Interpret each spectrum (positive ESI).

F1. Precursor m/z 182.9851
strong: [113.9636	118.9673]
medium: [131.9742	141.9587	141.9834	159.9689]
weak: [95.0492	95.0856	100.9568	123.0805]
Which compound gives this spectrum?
Reads as inorganic or metal-containing ion. Elutes at 6.5 min.

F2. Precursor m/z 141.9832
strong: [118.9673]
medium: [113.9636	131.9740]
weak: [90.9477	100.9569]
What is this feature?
Reads as inorganic or metal-containing ion. This scan alone may not settle the call. Elutes at 6.8 min.

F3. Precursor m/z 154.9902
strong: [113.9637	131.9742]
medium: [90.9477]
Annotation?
Reads as inorganic or metal-containing ion. Elutes at 6.8 min.

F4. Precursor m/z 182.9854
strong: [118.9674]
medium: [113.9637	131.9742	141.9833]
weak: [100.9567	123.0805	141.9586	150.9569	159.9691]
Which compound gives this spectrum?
Reads as inorganic or metal-containing ion. Elutes at 7.2 min.

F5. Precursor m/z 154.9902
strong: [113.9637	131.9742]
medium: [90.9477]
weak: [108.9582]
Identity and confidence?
Reads as inorganic or metal-containing ion. Elutes at 7.3 min.

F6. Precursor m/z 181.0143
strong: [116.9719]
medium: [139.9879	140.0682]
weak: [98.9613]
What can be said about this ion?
Reads as inorganic or metal-containing ion. Elutes at 7.5 min.

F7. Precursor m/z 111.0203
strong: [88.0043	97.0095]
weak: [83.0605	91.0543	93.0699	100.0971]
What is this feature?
No confident formula. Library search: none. Elutes at 7.8 min.

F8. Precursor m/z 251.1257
strong: [193.0833 [C9H14NaO3+ (C3H6O lost)]	251.1256 [C12H20NaO4+ (precursor)]]
weak: [81.0183 [CH5O4+ (C11H15Na lost)]	86.9595	154.1068	198.7904	239.8296]
Identity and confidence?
Best ion formula, uncertain: C12H20NaO4+. Elutes at 7.9 min.

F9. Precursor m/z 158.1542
strong: [158.1540 [C9H20NO+ (precursor)]]
medium: [102.0914 [C5H12NO+ (C4H8 lost)]]
weak: [124.9916]
Which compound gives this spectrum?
Likely formula C9H19NO ([M+H]+, ion C9H20NO+). This scan alone may not settle the call. Elutes at 7.9 min.

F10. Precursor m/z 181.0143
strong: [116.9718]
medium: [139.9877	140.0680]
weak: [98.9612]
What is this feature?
Reads as inorganic or metal-containing ion. Elutes at 8.1 min.

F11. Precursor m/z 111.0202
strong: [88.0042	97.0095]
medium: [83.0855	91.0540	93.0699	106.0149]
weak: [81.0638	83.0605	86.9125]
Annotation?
Best ion formula, uncertain: C2H8O3P+. This scan alone may not settle the call. Elutes at 8.2 min.

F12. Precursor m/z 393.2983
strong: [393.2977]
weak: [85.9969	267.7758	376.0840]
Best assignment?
Best ion formula, uncertain: C22H42NaO4+. Another ion of the same compound would help confirm this. Elutes at 8.4 min.

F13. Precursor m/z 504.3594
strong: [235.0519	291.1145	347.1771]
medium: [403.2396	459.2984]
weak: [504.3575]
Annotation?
Formula candidates: C30H51NO3P+ (74% of fragment height). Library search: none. Elutes at 8.4 min.

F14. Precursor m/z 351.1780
strong: [293.1357 [C14H22NaO5+ (C3H6O lost)]	351.1781 [C17H28NaO6+ (precursor)]]
medium: [123.0416 [C5H8NaO2+]	235.0936 [C11H16NaO4+ (C6H12O2 lost)]	293.1668]
weak: [107.1195	123.0800 [C8H11O+]	179.0677 [C8H12NaO3+ (C9H16O3 lost)]	181.0834 [C8H14NaO3+ (C9H14O3 lost)]	193.0835 [C9H14NaO3+ (C8H14O3 lost)]	193.9462	237.1096 [C11H18NaO4+ (C6H10O2 lost)]	275.0669	291.1588 [C17H23O4+ (H5NaO2 lost)]]
What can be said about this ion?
Likely formula C17H28O6 ([M+Na]+, ion C17H28NaO6+). Elutes at 8.4 min.

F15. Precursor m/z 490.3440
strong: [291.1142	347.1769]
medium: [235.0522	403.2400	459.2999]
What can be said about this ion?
Losses from the precursor: CH5N to 459.2999. Formula candidates: C29H49NO3P+ (100% of fragment height). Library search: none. Elutes at 8.4 min.

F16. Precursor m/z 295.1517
strong: [237.1097 [C11H18NaO4+ (C3H6O lost)]	295.1518 [C14H24NaO5+ (precursor)]]
medium: [123.0412 [C5H8NaO2+ (C9H16O3 lost)]	179.0680 [C8H12NaO3+ (C6H12O2 lost)]	181.0827 [C8H14NaO3+ (C6H10O2 lost)]	195.0990 [C9H16NaO3+ (C5H8O2 lost)]]
weak: [94.1163	207.0998 [C10H16NaO3+ (C4H8O2 lost)]	249.1089 [C12H18NaO4+ (C2H6O lost)]	263.8065]
Identity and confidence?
Likely formula C14H24O5 ([M+Na]+, ion C14H24NaO5+). Elutes at 8.4 min.
Possible structures for C14H24O5 [M+Na]+ (probability): CC(CC1COC(C)(C)O1)C1OC(C)(C)OC1C=O: 10%; CC=CC1OC(C)(C)OC1C(O)C1COC(C)(C)O1: 5%; none of these: 85%

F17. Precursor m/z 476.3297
strong: [235.0517 [C12H12O3P+]	291.1142 [C16H20O3P+ (C12H27N lost)]	347.1771 [C20H28O3P+ (C8H19N lost)]]
medium: [403.2393 [C24H36O3P+ (C4H11N lost)]	459.3032 [C28H44O3P+ (NH3 lost)]]
Annotation?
[M+NH4]+ of C28H43O3P; best candidate, uncertain: bis(2,4-ditert-butylphenyl) hydrogen phosphite, CC(C)(C)c1ccc(OP(O)Oc2ccc(C(C)(C)C)cc2C(C)(C)C)c(C(C)(C)C)c1. Elutes at 8.4 min.
Possible structures for C28H43O3P [M+NH4]+ (probability): bis(2,4-ditert-butylphenyl) hydrogen phosphite, CC(C)(C)c1ccc(OP(O)Oc2ccc(C(C)(C)C)cc2C(C)(C)C)c(C(C)(C)C)c1: 56%; none of these: 44%

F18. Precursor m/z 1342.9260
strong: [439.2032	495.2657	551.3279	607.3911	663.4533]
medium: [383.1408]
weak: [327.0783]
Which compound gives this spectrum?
[2M+NH4]+ of C42H63O4P; best candidate, uncertain: Tris(2,4-di-tert-butylphenyl)phosphate, CC(C)(C)c1ccc(OP(=O)(Oc2ccc(C(C)(C)C)cc2C(C)(C)C)Oc2ccc(C(C)(C)C)cc2C(C)(C)C)c(C(C)(C)C)c1. Another ion of the same compound would help confirm this. Elutes at 8.6 min.

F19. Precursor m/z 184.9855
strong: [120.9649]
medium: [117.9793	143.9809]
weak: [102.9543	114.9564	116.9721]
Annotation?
Reads as inorganic or metal-containing ion. Elutes at 8.7 min.

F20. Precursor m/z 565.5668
strong: [282.2791 [C18H36NO+]	310.3103 [C20H40NO+]]
medium: [281.2950 [C18H37N2+]	299.3054 [C18H39N2O+]	309.3264 [C20H41N2+]]
weak: [327.3368 [C20H43N2O+]	565.5659 [C36H73N2O2+ (precursor)]]
Identity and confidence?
[M+H]+ of C36H72N2O2; probably N-[2-(hexadecanoylamino)ethyl]octadecanamide, CCCCCCCCCCCCCCCCCC(=O)NCCNC(=O)CCCCCCCCCCCCCCC or a near isomer. Elutes at 8.7 min.
Possible structures for C36H72N2O2 [M+H]+ (probability): N-[2-(hexadecanoylamino)ethyl]octadecanamide, CCCCCCCCCCCCCCCCCC(=O)NCCNC(=O)CCCCCCCCCCCCCCC: 73%; none of these: 27%

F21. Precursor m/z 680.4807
strong: [439.2028 [C26H32O4P+]	495.2658 [C30H40O4P+ (C12H27N lost)]	551.3260 [C34H48O4P+ (C8H19N lost)]]
medium: [327.0792	383.1421 [C22H24O4P+]	607.3915 [C38H56O4P+ (C4H11N lost)]	663.4512 [C42H64O4P+ (NH3 lost)]]
weak: [187.0946	328.3208	388.8571	399.3804	430.1939]
Best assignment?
[M+NH4]+ of C42H63O4P, probably Tris(2,4-di-tert-butylphenyl)phosphate, CC(C)(C)c1ccc(OP(=O)(Oc2ccc(C(C)(C)C)cc2C(C)(C)C)Oc2ccc(C(C)(C)C)cc2C(C)(C)C)c(C(C)(C)C)c1. Elutes at 8.7 min.
Possible structures for C42H63O4P [M+NH4]+ (probability): Tris(2,4-di-tert-butylphenyl)phosphate, CC(C)(C)c1ccc(OP(=O)(Oc2ccc(C(C)(C)C)cc2C(C)(C)C)Oc2ccc(C(C)(C)C)cc2C(C)(C)C)c(C(C)(C)C)c1: 83%; none of these: 17%

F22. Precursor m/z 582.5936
strong: [282.2790 [C18H36NO+]]
medium: [281.2951 [C18H37N2+]	299.3057 [C18H39N2O+]	537.5350 [C34H69N2O2+ (C2H7N lost)]]
Best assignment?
[M+NH4]+ of C36H72N2O2; a weak lead is N-[2-(hexadecanoylamino)ethyl]octadecanamide, CCCCCCCCCCCCCCCCCC(=O)NCCNC(=O)CCCCCCCCCCCCCCC or something close to it. Elutes at 8.8 min.
Possible structures for C36H72N2O2 [M+NH4]+ (probability): N-[2-(hexadecanoylamino)ethyl]octadecanamide, CCCCCCCCCCCCCCCCCC(=O)NCCNC(=O)CCCCCCCCCCCCCCC: 65%; none of these: 35%

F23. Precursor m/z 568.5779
strong: [282.2789 [C18H36NO+]]
medium: [281.2946 [C18H37N2+]	299.3060 [C18H39N2O+]	537.5361 [C34H69N2O2+ (CH5N lost)]]
What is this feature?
[M+NH4]+ of C35H70N2O2; a weak lead is N-[2-(hexadecanoylamino)ethyl]heptadecanamide, CCCCCCCCCCCCCCCCC(=O)NCCNC(=O)CCCCCCCCCCCCCCC or something close to it. Elutes at 8.8 min.
Possible structures for C35H70N2O2 [M+NH4]+ (probability): N-[2-(hexadecanoylamino)ethyl]heptadecanamide, CCCCCCCCCCCCCCCCC(=O)NCCNC(=O)CCCCCCCCCCCCCCC: 60%; none of these: 40%

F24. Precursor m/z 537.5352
strong: [282.2790 [C18H36NO+]]
medium: [281.2951 [C18H37N2+]	299.3055 [C18H39N2O+]]
weak: [537.5350 [C34H69N2O2+ (precursor)]]
Annotation?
[M+H]+ of C34H68N2O2; probably N-[2-(hexadecanoylamino)ethyl]hexadecanamide, CCCCCCCCCCCCCCCC(=O)NCCNC(=O)CCCCCCCCCCCCCCC or a near isomer. Elutes at 8.8 min.
Possible structures for C34H68N2O2 [M+H]+ (probability): N-[2-(hexadecanoylamino)ethyl]hexadecanamide, CCCCCCCCCCCCCCCC(=O)NCCNC(=O)CCCCCCCCCCCCCCC: 73%; 2-hexyl-N-[2-(2-hexyldecanoylamino)ethyl]decanamide, CCCCCCCCC(CCCCCC)C(=O)NCCNC(=O)C(CCCCCC)CCCCCCCC: 4%; none of these: 23%

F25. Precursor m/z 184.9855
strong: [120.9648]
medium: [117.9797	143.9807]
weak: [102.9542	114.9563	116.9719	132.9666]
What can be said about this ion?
Reads as inorganic or metal-containing ion. Elutes at 9.2 min.

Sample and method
Organism listed for the study: Homo sapiens
MS platform: Q Exactive
Preparation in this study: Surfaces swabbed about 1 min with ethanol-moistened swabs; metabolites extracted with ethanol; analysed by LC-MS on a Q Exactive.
Setting: house
Material: surface swab
Extract: ethanol
Dataset: Homechem LCMS data
